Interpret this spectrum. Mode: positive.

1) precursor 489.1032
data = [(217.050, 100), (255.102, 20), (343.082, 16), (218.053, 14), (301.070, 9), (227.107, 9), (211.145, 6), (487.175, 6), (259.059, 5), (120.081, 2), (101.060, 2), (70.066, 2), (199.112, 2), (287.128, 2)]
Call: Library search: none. Candidate ion formulas, none certain: C15H25N2O14S+ (score 0.19, explains 90%). tR 3.5 min.

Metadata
Organism or sample type: Fusarium fujikuroi
Instrument: Q Exactive
Medium: low-nitrogen ICI medium (6 mM NH4NO3)
Treatment: unconditioned medium control
Material: culture extract
Study: Fusarium
Repository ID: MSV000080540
